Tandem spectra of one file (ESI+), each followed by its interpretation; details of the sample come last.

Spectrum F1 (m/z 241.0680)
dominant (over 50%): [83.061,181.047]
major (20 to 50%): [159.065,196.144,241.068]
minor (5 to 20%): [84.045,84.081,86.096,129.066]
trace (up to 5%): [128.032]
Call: Mass differences fit C2H4O2 to 181.047. Small ions: 84.045 C4H6NO+, 83.061 C4H7N2+. Elutes at 0.7 min.

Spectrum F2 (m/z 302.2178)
dominant (over 50%): [86.096 [C5H12N+],110.071 [C5H8N3+],302.218 [C13H28N5O3+ (precursor)]]
major (20 to 50%): [70.065 [C4H8N+],170.060,172.108 [C7H14N3O2+]]
minor (5 to 20%): [72.081 [C4H10N+],84.081 [C5H10N+],129.102 [C6H13N2O+],156.113 [C7H14N3O+]]
Call: Best ion formula, uncertain: C13H28N5O3+. Elutes at 0.5 min.

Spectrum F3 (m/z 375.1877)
dominant (over 50%): [70.065 [C4H8N+],72.081 [C4H10N+],84.044 [C4H6NO+],86.096 [C5H12N+],129.102 [C6H13N2O+]]
major (20 to 50%): [84.081 [C5H10N+],132.102 [C6H14NO2+],133.061 [C4H9N2O3+],136.076 [C8H10NO+],244.094 [C11H16O6+•]]
Call: Likely formula C15H26N4O7 ([M+H]+, ion C15H27N4O7+). Elutes at 0.6 min.
Possible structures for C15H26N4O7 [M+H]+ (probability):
- Gln-Asp-Ile, CCC(C)C(NC(=O)C(CC(=O)O)NC(=O)C(N)CCC(N)=O)C(=O)O (7%)
- Asn-Glu-Ile, CCC(C)C(NC(=O)C(CCC(=O)O)NC(=O)C(N)CC(N)=O)C(=O)O (3%)
- other (90%)

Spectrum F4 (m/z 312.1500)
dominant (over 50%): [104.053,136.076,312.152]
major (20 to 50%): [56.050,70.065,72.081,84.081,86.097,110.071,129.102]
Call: Small ions: 129.102 C6H13N2O+, 110.071 C5H8N3+, 86.097 C5H12N+, 84.081 C5H10N+, 72.081 C4H10N+, 70.065 C4H8N+, 56.050 C3H6N+. Elutes at 0.8 min.

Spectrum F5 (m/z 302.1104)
dominant (over 50%): [155.043 [C4H8N2NaO3+],302.111 [C13H17N3NaO4+ (precursor)]]
major (20 to 50%): [86.096 [C5H12N+],185.165]
minor (5 to 20%): [70.065 [C4H8N+],72.081 [C4H10N+],84.081 [C5H10N+],110.071 [C5H8N3+],138.016 [C4H5NNaO3+],170.060 [C11H8NO+]]
Call: [M+Na]+ of C13H17N3O4; a weak lead is Phe-Asn, NC(=O)CC(NC(=O)C(N)Cc1ccccc1)C(=O)O or something close to it. Elutes at 0.6 min.
Possible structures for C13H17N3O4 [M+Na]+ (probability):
- Phe-Asn, NC(=O)CC(NC(=O)C(N)Cc1ccccc1)C(=O)O (56%)
- other (44%)

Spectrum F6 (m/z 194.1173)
dominant (over 50%): [135.044 [C8H7O2+ (loss of C3H9N)],194.118 [C11H16NO2+ (precursor)]]
major (20 to 50%): [58.066 [C3H8N+]]
minor (5 to 20%): [170.914,188.925]
trace (up to 5%): [107.049 [C7H7O+ (loss of C4H9NO)],136.047]
Call: [M]+ of C11H16NO2; a weak lead is (4-carboxyphenyl)methyl-trimethylazanium, C[N+](C)(C)Cc1ccc(C(=O)O)cc1 or something close to it. Likely class: Benzene and substituted derivatives. Elutes at 0.8 min.
Possible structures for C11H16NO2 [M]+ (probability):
- (4-carboxyphenyl)methyl-trimethylazanium, C[N+](C)(C)Cc1ccc(C(=O)O)cc1 (43%)
- (3-carboxyphenyl)methyl-trimethylazanium, C[N+](C)(C)Cc1cccc(C(=O)O)c1 (3%)
- other (54%)

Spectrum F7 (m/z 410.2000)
dominant (over 50%): [70.065 [C4H8N+],84.081 [C5H10N+],86.096 [C5H12N+],120.081 [C8H10N+],129.102 [C6H13N2O+],136.076 [C8H10NO+],297.117 [C10H18N4NaO5+],410.199 [C16H29N5NaO6+ (precursor)]]
major (20 to 50%): [72.081 [C4H10N+],110.071 [C5H8N3+]]
Call: Likely formula C16H29N5O6 ([M+Na]+, ion C16H29N5NaO6+). A better scan would help confirm this. Elutes at 0.6 min.

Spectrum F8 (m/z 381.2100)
dominant (over 50%): [70.065 [C4H8N+],129.102 [C6H13N2O+],381.210 [C16H30N4NaO5+ (precursor)]]
major (20 to 50%): [72.081 [C4H10N+],84.081 [C5H10N+],86.097 [C5H12N+],120.081 [C8H10N+],136.076 [C8H10NO+]]
minor (5 to 20%): [84.045 [C4H6NO+],171.113 [C8H15N2O2+]]
Call: Likely formula C16H30N4O5 ([M+Na]+, ion C16H30N4NaO5+). Another ion of the same compound would help confirm this. Elutes at 0.6 min.

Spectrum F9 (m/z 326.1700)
dominant (over 50%): [70.065 [C4H8N+],86.096 [C5H12N+],326.169 [C13H25N3NaO5+ (precursor)]]
major (20 to 50%): [72.081 [C4H10N+],84.045 [C4H6NO+],84.081 [C5H10N+],129.102 [C6H13N2O+],213.123 [C10H17N2O3+]]
minor (5 to 20%): [116.071 [C5H10NO2+],120.081 [C8H10N+]]
Call: Likely formula C13H25N3O5 ([M+Na]+, ion C13H25N3NaO5+). Elutes at 0.7 min.

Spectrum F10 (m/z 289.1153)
dominant (over 50%): [142.047 [C4H9NNaO3+],289.115 [C13H18N2NaO4+ (precursor)]]
major (20 to 50%): [70.065 [C4H8N+],86.096 [C5H12N+],175.119,245.089 [C11H14N2NaO3+ (loss of C2H4O)]]
minor (5 to 20%): [60.056,72.081 [C4H10N+],188.068 [C9H11NNaO2+],271.177]
Call: [M+Na]+ of C13H18N2O4; probably H-Thr-Phe-OH, CC(O)C(N)C(=O)NC(Cc1ccccc1)C(=O)O or a near isomer. Elutes at 0.7 min.
Possible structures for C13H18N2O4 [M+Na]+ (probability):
- H-Thr-Phe-OH, CC(O)C(N)C(=O)NC(Cc1ccccc1)C(=O)O (88%)
- other (12%)

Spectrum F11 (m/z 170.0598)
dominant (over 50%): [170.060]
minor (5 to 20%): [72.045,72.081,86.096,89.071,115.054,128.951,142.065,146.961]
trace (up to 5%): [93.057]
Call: [M+H-H2O]+ of C11H9NO2; best candidate, uncertain: Indoleacrylic acid, O=C(O)C=Cc1c[nH]c2ccccc12. Elutes at 0.7 min.

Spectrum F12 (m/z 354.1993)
dominant (over 50%): [70.065 [C4H8N+],72.081 [C4H10N+],84.081 [C5H10N+],86.096 [C5H12N+],110.071 [C5H8N3+],129.102 [C6H13N2O+],136.076 [C8H10NO+],142.048 [C4H9NNaO3+],354.200 [C15H29N3NaO5+ (precursor)]]
major (20 to 50%): [84.044 [C4H6NO+]]
Call: Likely formula C15H29N3O5 ([M+Na]+, ion C15H29N3NaO5+). Elutes at 0.6 min.

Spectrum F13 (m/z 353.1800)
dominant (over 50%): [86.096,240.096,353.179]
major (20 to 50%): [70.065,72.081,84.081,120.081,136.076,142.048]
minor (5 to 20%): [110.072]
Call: Small ions: 136.076 C8H10NO+, 120.081 C8H10N+, 110.072 C5H8N3+, 86.096 C5H12N+, 84.081 C5H10N+, 72.081 C4H10N+, 70.065 C4H8N+. Elutes at 0.7 min.

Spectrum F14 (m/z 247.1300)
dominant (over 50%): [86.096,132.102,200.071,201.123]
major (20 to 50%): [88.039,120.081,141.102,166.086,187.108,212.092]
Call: Mass differences fit C2H4O2 to 187.108. Small ions: 141.102 C7H13N2O+, 132.102 C6H14NO2+, 88.039 C3H6NO2+, 86.096 C5H12N+. Elutes at 0.8 min.

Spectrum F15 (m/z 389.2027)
dominant (over 50%): [84.044 [C4H6NO+],86.096 [C5H12N+],129.102 [C6H13N2O+]]
major (20 to 50%): [70.065 [C4H8N+],72.081 [C4H10N+],84.081 [C5H10N+],129.066 [C5H9N2O2+],132.102 [C6H14NO2+],212.103 [C9H14N3O3+],240.098 [C10H14N3O4+]]
Call: Likely formula C16H28N4O7 ([M+H]+, ion C16H29N4O7+). Elutes at 0.8 min.
Possible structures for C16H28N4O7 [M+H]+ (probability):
- Gln-Glu-Ile, CCC(C)C(NC(=O)C(CCC(=O)O)NC(=O)C(N)CCC(N)=O)C(=O)O (7%)
- Gln-Glu-Leu, CC(C)CC(NC(=O)C(CCC(=O)O)NC(=O)C(N)CCC(N)=O)C(=O)O (6%)
- Glu-Gln-Leu, CC(C)CC(NC(=O)C(CCC(N)=O)NC(=O)C(N)CCC(=O)O)C(=O)O (3%)
- other (84%)

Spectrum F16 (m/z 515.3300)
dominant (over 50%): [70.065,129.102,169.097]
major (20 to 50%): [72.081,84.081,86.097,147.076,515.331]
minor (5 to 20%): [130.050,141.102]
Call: Small ions: 169.097 C8H13N2O2+, 147.076 C5H11N2O3+, 141.102 C7H13N2O+, 130.050 C5H8NO3+, 129.102 C6H13N2O+, 86.097 C5H12N+, 84.081 C5H10N+, 72.081 C4H10N+, 70.065 C4H8N+. Elutes at 0.5 min.

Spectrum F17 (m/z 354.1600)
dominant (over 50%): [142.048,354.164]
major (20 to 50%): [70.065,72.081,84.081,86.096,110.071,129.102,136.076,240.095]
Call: Small ions: 136.076 C8H10NO+, 129.102 C6H13N2O+, 110.071 C5H8N3+, 86.096 C5H12N+, 84.081 C5H10N+, 72.081 C4H10N+, 70.065 C4H8N+. Elutes at 0.6 min.

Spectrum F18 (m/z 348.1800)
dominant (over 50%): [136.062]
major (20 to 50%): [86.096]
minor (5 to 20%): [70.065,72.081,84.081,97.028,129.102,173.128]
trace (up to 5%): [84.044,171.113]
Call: Small ions: 173.128 C8H17N2O2+, 136.062 C5H6N5+, 129.102 C6H13N2O+, 97.028 C5H5O2+, 86.096 C5H12N+, 84.081 C5H10N+, 72.081 C4H10N+, 70.065 C4H8N+. Elutes at 0.5 min.

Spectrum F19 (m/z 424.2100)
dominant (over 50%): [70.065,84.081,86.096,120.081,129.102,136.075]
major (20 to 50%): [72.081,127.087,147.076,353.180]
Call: Small ions: 147.076 C5H11N2O3+, 136.075 C8H10NO+, 129.102 C6H13N2O+, 127.087 C6H11N2O+, 120.081 C8H10N+, 86.096 C5H12N+, 84.081 C5H10N+, 72.081 C4H10N+, 70.065 C4H8N+. Elutes at 0.6 min.

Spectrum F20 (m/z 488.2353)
dominant (over 50%): [70.065 [C4H8N+],215.139 [C10H19N2O3+]]
major (20 to 50%): [86.097 [C5H12N+],129.102 [C6H13N2O+]]
minor (5 to 20%): [60.045 [C2H6NO+],72.081 [C4H10N+],84.044 [C4H6NO+],84.081 [C5H10N+],110.071 [C5H8N3+]]
trace (up to 5%): [185.092 [C8H13N2O3+]]
Call: Likely formula C20H33N5O9 ([M+H]+, ion C20H34N5O9+). Elutes at 0.6 min.

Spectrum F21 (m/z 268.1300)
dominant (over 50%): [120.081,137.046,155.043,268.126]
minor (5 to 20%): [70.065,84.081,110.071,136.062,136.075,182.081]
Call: Small ions: 136.075 C8H10NO+, 136.062 C5H6N5+, 120.081 C8H10N+, 110.071 C5H8N3+, 84.081 C5H10N+, 70.065 C4H8N+. Elutes at 0.5 min.

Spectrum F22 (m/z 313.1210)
dominant (over 50%): [104.053 [C4H10NS+],136.076 [C8H10NO+]]
major (20 to 50%): [56.050 [C3H6N+]]
minor (5 to 20%): [61.011 [C2H5S+],86.097 [C5H12N+],119.049 [C8H7O+],150.058 [C5H12NO2S+],165.054 [C9H9O3+],182.081 [C9H12NO3+],199.069]
Call: [M+H]+ of C14H20N2O4S; probably Methionyl-tyrosine, CSCCC(N)C(=O)NC(Cc1ccc(O)cc1)C(=O)O or a near isomer. Elutes at 0.6 min.
Possible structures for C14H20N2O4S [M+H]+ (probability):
- Methionyl-tyrosine, CSCCC(N)C(=O)NC(Cc1ccc(O)cc1)C(=O)O (75%)
- Tyr-Met, CSCCC(NC(=O)C(N)Cc1ccc(O)cc1)C(=O)O (3%)
- other (22%)

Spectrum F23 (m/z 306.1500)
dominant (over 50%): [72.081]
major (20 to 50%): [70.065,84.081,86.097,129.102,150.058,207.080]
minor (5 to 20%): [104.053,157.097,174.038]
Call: Small ions: 157.097 C7H13N2O2+, 129.102 C6H13N2O+, 86.097 C5H12N+, 84.081 C5H10N+, 72.081 C4H10N+, 70.065 C4H8N+. Elutes at 0.7 min.

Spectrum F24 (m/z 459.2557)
dominant (over 50%): [70.065 [C4H8N+],86.097 [C5H12N+]]
major (20 to 50%): [72.081 [C4H10N+],84.081 [C5H10N+],89.071 [C3H9N2O+],101.071 [C4H9N2O+],129.102 [C6H13N2O+],200.103 [C8H14N3O3+],242.150 [C11H20N3O3+],243.134 [C11H19N2O4+]]
Call: Likely formula C19H34N6O7 ([M+H]+, ion C19H35N6O7+). Elutes at 0.6 min.

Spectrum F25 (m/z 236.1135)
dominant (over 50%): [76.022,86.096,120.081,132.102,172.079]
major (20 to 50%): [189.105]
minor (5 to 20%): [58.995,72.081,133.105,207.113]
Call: Likely formula C9H18N2O3S ([M+H]+, ion C9H19N2O3S+). What was isolated is the M+1 isotope of that ion. Elutes at 0.6 min.

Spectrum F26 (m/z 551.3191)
dominant (over 50%): [129.102 [C6H13N2O+],136.076 [C8H10NO+]]
major (20 to 50%): [84.081 [C5H10N+],86.096 [C5H12N+],181.097 [C9H13N2O2+],292.128 [C14H18N3O4+],551.320 [C26H43N6O7+ (precursor)]]
minor (5 to 20%): [70.065 [C4H8N+],147.112 [C6H15N2O2+],260.197 [C12H26N3O3+]]
Call: Best ion formula, uncertain: C26H43N6O7+. Another ion of the same compound would help confirm this. Elutes at 0.6 min.

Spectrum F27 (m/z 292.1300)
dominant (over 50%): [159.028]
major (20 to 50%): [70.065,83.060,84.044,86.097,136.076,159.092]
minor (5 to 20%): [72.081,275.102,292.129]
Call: Small ions: 159.092 C10H11N2+, 136.076 C8H10NO+, 86.097 C5H12N+, 84.044 C4H6NO+, 83.060 C4H7N2+, 72.081 C4H10N+, 70.065 C4H8N+. Elutes at 0.5 min.

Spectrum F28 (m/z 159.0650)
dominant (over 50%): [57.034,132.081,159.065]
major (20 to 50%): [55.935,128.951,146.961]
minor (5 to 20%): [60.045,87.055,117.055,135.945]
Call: Best ion formula, uncertain: C7H11O4+. Elutes at 0.6 min.

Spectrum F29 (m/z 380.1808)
dominant (over 50%): [70.065 [C4H8N+]]
major (20 to 50%): [72.081 [C4H10N+],84.081 [C5H10N+],129.102 [C6H13N2O+],136.076 [C8H10NO+],171.113 [C8H15N2O2+]]
minor (5 to 20%): [86.097 [C5H12N+],120.081 [C8H10N+],199.108 [C9H15N2O3+],217.119 [C9H17N2O4+]]
Call: [M+H]+ of C18H25N3O6; probably Pro-Thr-Tyr, CC(O)C(NC(=O)C1CCCN1)C(=O)NC(Cc1ccc(O)cc1)C(=O)O or a near isomer. Elutes at 0.6 min.
Possible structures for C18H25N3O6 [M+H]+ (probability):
- Pro-Thr-Tyr, CC(O)C(NC(=O)C1CCCN1)C(=O)NC(Cc1ccc(O)cc1)C(=O)O (76%)
- Pro-Tyr-Thr, CC(O)C(NC(=O)C(Cc1ccc(O)cc1)NC(=O)C1CCCN1)C(=O)O (3%)
- other (21%)

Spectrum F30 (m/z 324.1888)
dominant (over 50%): [324.189 [C14H27N3NaO4+ (precursor)]]
major (20 to 50%): [70.065 [C4H8N+],84.081 [C5H10N+],86.096 [C5H12N+]]
minor (5 to 20%): [84.045 [C4H6NO+],110.071 [C5H8N3+],120.081 [C8H10N+],129.102 [C6H13N2O+],136.076 [C8H10NO+],164.069 [C7H11NNaO2+]]
Call: Likely formula C14H27N3O4 ([M+Na]+, ion C14H27N3NaO4+). Elutes at 0.7 min.

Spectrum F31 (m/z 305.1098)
dominant (over 50%): [70.065 [C4H8N+],72.081 [C4H10N+],86.096 [C5H12N+],305.110 [C13H18N2NaO5+ (precursor)]]
major (20 to 50%): [84.081 [C5H10N+],129.102 [C6H13N2O+],145.097 [C6H13N2O2+]]
minor (5 to 20%): [84.044 [C4H6NO+],110.071,173.092 [C7H13N2O3+]]
Call: Likely formula C13H18N2O5 ([M+Na]+, ion C13H18N2NaO5+). Elutes at 0.8 min.

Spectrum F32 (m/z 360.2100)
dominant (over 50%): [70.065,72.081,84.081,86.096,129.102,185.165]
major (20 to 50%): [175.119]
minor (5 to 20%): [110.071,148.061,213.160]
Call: Small ions: 148.061 C5H10NO4+, 129.102 C6H13N2O+, 110.071 C5H8N3+, 86.096 C5H12N+, 84.081 C5H10N+, 72.081 C4H10N+, 70.065 C4H8N+. Ranked ion formulas (unconfirmed): C20H30N3OS+ (66% of fragment height). Elutes at 0.5 min.

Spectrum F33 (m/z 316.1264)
dominant (over 50%): [169.058 [C5H10N2NaO3+],316.127 [C14H19N3NaO4+ (precursor)]]
major (20 to 50%): [70.065 [C4H8N+],86.096 [C5H12N+],151.048 [C5H8N2NaO2+],152.032 [C5H7NNaO3+]]
minor (5 to 20%): [72.081 [C4H10N+],84.081 [C5H10N+],123.053 [C4H8N2NaO+],129.102 [C6H13N2O+]]
Call: [M+Na]+ of C14H19N3O4; probably Phe-Gln, NC(=O)CCC(NC(=O)C(N)Cc1ccccc1)C(=O)O or a near isomer. Likely class: Carboxylic acids and derivatives. Elutes at 0.6 min.
Possible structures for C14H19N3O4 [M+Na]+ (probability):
- Phe-Gln, NC(=O)CCC(NC(=O)C(N)Cc1ccccc1)C(=O)O (90%)
- other (10%)

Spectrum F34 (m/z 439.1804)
dominant (over 50%): [136.076 [C8H10NO+]]
major (20 to 50%): [70.065 [C4H8N+],72.081 [C4H10N+],84.081 [C5H10N+],110.071 [C5H8N3+],129.102 [C6H13N2O+]]
minor (5 to 20%): [84.045 [C4H6NO+],86.097 [C5H12N+],233.093 [C12H13N2O3+],322.189]
Call: Likely formula C19H26N4O8 ([M+H]+, ion C19H27N4O8+). Elutes at 0.6 min.

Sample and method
Organism: Mus musculus
Instrument: Q Exactive
Preparation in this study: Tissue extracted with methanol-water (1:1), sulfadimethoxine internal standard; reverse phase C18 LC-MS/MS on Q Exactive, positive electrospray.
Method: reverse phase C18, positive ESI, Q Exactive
Material: stomach
Extract: methanol-water (1:1)
Dataset: ABX 3D Mouse Plates 1-16
Repository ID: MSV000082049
